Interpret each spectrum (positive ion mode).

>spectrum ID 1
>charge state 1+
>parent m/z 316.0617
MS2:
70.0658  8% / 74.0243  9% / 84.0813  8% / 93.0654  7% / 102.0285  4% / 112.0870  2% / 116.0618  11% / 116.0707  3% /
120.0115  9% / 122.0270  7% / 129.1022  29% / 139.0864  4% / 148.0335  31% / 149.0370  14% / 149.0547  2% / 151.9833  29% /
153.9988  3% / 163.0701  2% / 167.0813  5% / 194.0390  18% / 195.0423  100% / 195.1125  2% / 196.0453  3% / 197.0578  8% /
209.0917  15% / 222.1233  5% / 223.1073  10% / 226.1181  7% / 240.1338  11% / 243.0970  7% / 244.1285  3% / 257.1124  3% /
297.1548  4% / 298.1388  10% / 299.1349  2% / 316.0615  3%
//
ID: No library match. No formula scored well. Fragments with one fitting formula: 84.0813 C5H10N+, 74.0243 C2H4NO2+, 70.0658 C4H8N+. tR 641 s. CE 30.

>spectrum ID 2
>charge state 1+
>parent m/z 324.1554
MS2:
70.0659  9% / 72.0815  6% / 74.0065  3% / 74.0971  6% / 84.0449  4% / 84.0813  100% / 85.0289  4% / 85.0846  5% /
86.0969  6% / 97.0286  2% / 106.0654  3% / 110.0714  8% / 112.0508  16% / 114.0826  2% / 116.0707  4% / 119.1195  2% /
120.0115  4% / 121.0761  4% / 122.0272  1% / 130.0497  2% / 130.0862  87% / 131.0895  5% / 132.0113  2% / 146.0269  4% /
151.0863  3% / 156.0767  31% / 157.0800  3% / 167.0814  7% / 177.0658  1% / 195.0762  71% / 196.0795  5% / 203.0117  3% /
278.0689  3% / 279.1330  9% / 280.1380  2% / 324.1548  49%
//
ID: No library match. Ranked ion formulas (unconfirmed): C15H22N3O5+ (score 0.68, explains 84%). Top candidate: [M+H]+ of C15H21N3O5. Fragments with one fitting formula: 156.0767 C6H10N3O2+, 130.0862 C6H12NO2+, 112.0508 C4H6N3O+, 84.0813 C5H10N+, 70.0659 C4H8N+. tR 642 s. CE 30.

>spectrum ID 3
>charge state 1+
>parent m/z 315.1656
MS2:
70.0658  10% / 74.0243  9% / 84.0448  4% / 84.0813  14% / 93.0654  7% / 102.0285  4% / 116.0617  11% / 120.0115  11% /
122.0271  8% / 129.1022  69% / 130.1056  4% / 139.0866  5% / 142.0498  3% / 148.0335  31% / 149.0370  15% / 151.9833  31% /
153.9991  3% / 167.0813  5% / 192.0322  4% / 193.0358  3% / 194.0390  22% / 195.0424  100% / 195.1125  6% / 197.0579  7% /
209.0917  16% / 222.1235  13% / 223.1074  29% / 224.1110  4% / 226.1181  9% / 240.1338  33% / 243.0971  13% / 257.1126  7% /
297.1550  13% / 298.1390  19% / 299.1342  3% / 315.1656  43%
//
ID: Ion C13H23N4O5+, likely [M+H-H2O]+ of C13H24N4O6; structure open. This scan alone may not settle the call. Confidence 0.70. tR 643 s. CE 30.

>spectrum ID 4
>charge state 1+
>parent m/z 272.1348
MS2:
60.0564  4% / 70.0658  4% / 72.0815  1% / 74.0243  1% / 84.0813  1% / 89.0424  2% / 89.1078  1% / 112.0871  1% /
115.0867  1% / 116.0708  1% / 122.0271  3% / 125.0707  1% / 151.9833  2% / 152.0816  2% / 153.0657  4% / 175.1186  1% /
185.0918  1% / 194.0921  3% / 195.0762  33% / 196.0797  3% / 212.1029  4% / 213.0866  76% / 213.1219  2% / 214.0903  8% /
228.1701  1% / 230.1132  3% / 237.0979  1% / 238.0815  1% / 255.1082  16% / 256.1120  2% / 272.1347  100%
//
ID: Ion C10H18N5O4+, likely [M+H]+ of C10H17N5O4; structure open. Class: Carboxylic acids and derivatives. Confidence 0.85. tR 644 s. CE 30.
Structure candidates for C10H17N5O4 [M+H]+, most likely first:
cyclo(L-arginyl-aspartyl), N=C(N)NCCCC1NC(=O)C(CC(=O)O)NC1=O, p=30%
other, p=70%

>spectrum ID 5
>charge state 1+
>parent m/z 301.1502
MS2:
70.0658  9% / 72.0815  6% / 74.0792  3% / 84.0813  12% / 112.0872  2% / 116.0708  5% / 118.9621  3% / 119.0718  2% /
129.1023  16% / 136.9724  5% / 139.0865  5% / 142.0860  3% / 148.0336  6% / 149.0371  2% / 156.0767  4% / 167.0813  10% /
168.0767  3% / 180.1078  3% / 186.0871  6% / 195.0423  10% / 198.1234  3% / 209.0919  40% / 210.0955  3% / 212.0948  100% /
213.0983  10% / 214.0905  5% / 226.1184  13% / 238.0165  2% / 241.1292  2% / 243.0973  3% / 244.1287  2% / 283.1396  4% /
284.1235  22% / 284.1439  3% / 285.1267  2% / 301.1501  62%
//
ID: Fragment formulas: 284.1235 C12H18N3O5+, 209.0919 C10H13N2O3+. Best ion formula, uncertain: C12H21N4O5+. Confidence 0.82. tR 644 s. CE 30.

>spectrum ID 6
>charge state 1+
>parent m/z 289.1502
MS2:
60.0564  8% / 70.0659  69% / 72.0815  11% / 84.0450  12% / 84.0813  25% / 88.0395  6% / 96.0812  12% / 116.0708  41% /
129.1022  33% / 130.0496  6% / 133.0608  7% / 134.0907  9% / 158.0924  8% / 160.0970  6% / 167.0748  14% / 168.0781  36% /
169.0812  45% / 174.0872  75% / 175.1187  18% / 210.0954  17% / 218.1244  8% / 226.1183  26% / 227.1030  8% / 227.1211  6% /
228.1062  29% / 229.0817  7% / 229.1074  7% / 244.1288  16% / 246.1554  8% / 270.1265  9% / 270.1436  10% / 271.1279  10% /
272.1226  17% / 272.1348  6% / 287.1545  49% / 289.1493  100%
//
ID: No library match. No formula scored well. Losses from the precursor: CH3NO to 244.1288. Fragments with one fitting formula: 174.0872 C6H12N3O3+, 129.1022 C6H13N2O+, 116.0708 C5H10NO2+, 84.0813 C5H10N+, 70.0659 C4H8N+. tR 646 s. CE 30.

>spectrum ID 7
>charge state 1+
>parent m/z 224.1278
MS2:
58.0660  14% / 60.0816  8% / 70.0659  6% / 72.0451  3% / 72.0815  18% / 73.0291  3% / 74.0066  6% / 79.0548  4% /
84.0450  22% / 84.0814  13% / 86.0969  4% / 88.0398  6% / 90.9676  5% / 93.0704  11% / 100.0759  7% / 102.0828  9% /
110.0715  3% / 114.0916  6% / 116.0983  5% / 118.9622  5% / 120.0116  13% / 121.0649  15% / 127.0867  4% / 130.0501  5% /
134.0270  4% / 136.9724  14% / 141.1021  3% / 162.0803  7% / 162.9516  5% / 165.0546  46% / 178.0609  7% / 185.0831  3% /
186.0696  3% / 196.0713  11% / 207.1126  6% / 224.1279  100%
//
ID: Best ion formula, uncertain: C12H18NO3+. Confidence 0.83. tR 648 s. CE 30.

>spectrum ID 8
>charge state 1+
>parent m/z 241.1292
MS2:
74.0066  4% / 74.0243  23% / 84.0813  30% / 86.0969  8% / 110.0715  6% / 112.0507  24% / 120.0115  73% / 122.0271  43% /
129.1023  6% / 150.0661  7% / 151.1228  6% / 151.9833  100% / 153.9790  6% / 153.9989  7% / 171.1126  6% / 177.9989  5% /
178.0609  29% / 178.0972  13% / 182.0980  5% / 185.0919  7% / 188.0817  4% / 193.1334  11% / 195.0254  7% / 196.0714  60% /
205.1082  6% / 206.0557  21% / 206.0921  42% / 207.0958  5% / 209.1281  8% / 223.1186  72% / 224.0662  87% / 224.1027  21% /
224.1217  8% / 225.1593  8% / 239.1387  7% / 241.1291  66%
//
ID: Assigned ions: 223.1186 C10H15N4O2+, 206.0921 C10H12N3O2+, 196.0714 C8H10N3O3+, 84.0813 C5H10N+. Ion C10H17N4O3+, likely [M+H]+ of C10H16N4O3; structure open. The spectrum may be mixed. tR 648 s. CE 30.

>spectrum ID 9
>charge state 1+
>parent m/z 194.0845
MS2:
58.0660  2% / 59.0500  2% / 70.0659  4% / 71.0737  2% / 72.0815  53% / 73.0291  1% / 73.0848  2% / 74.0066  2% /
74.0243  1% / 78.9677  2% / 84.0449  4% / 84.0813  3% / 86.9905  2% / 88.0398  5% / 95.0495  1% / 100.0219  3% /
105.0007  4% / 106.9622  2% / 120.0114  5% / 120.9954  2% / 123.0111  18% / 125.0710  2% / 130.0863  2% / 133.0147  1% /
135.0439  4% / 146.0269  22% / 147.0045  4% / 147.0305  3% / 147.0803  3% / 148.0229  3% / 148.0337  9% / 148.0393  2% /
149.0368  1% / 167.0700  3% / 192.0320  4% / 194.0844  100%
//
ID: Best ion formula, uncertain: C7H16NO3S+. Confidence 0.82. tR 649 s. CE 30.

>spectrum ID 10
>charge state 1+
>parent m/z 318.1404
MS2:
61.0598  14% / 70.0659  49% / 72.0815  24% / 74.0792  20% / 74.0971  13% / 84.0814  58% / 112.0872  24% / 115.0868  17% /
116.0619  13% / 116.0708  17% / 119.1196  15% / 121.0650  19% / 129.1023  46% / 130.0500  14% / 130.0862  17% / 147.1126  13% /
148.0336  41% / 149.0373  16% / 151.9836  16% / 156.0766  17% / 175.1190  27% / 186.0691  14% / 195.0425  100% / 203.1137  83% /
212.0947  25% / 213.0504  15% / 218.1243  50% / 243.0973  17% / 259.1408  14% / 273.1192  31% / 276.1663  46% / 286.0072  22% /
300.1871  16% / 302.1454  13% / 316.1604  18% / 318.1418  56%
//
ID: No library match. No formula scored well. Losses from the precursor: CH3NO to 273.1192. Fragments with one fitting formula: 129.1023 C6H13N2O+, 112.0872 C5H10N3+, 84.0814 C5H10N+, 72.0815 C4H10N+, 70.0659 C4H8N+. The spectrum may be mixed. tR 650 s. CE 30.

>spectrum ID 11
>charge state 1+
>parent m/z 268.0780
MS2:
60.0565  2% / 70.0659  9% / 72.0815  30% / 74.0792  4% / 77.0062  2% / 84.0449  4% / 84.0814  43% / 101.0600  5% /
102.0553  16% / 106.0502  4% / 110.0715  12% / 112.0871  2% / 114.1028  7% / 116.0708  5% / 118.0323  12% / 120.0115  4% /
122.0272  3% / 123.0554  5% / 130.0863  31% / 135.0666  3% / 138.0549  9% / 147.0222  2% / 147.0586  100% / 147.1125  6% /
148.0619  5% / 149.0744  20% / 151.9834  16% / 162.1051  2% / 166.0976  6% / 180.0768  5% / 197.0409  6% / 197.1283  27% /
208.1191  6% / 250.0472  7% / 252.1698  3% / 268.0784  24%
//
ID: Ion C8H18N3O3S2+, likely [M+H]+ of C8H17N3O3S2; structure open. Class: Carboxylic acids and derivatives. This scan alone may not settle the call. Confidence 0.90. tR 652 s. CE 30.
Structure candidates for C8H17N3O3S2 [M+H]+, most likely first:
NCCC(=O)NCCSSCC(N)C(=O)O (in silico), p=17%
other, p=83%

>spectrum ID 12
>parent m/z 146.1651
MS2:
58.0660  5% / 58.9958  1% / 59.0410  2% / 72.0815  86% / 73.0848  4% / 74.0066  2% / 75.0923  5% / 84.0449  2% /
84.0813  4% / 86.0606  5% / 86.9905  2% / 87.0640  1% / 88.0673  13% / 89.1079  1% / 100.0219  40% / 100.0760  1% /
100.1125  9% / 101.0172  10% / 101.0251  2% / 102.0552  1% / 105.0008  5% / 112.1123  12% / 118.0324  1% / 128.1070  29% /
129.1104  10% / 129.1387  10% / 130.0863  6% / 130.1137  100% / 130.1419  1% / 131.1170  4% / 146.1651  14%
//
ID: Ion formula C7H20N3+; adduct and structure open. Some main peaks are unassigned, so the spectrum may be mixed. The spectrum may be mixed. tR 652 s. CE 30.

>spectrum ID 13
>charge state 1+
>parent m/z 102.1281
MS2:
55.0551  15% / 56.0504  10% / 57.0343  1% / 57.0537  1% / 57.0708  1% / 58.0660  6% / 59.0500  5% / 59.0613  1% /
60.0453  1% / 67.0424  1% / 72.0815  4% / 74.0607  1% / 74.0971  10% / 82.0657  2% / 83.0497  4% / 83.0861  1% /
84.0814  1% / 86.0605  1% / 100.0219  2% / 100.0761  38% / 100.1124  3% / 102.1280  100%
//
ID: Best ion formula, uncertain: C6H16N+. This spectrum alone may not be enough to confirm it. tR 653 s. CE 30.

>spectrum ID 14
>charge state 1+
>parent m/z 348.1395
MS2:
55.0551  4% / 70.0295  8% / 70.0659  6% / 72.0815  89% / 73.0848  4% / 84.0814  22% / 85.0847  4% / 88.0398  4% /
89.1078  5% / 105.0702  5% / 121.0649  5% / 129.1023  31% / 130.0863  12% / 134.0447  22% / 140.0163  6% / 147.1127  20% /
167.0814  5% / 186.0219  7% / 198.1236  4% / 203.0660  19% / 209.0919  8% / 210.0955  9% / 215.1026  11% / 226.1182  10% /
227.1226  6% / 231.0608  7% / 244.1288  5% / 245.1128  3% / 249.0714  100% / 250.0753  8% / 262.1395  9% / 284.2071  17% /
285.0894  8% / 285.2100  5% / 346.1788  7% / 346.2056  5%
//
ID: [M+H]+ of C13H21N3O8; a weak lead is Val-Asp-Asp, CC(C)C(N)C(=O)NC(CC(=O)O)C(=O)NC(CC(=O)O)C(=O)O or something close to it. Confidence 0.50. tR 653 s. CE 30.

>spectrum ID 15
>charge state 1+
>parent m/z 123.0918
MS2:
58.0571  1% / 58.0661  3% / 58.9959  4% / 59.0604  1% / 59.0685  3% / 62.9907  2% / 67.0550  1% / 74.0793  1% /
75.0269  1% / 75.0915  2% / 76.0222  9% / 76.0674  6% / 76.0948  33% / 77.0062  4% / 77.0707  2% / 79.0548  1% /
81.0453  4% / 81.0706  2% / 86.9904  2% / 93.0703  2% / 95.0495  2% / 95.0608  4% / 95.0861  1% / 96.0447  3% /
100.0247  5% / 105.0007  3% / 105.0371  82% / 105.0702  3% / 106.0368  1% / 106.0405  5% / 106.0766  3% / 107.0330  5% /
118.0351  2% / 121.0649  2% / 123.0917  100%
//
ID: Best ion formula, uncertain: C7H11N2+. This spectrum alone may not be enough to confirm it. The spectrum may be mixed. tR 656 s. CE 30.

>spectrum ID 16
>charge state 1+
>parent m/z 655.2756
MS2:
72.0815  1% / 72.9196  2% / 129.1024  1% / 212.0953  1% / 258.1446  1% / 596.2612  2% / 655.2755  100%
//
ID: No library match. No formula scored well. Fragments with one fitting formula: 129.1024 C6H13N2O+, 72.0815 C4H10N+. tR 656 s. CE 30.

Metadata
Species: Mus musculus gut microbiota
MS platform: Thermo Q Exactive Orbitrap
Run details: time: 24 h; material: culture medium of fecal microbiota; treatment: 13C-inulin; dose: 4 g/L; method: HILIC positive mode; chromatography: HILIC; SeQuant ZIC-HILIC (150 x 2.1mm, 5um)
Data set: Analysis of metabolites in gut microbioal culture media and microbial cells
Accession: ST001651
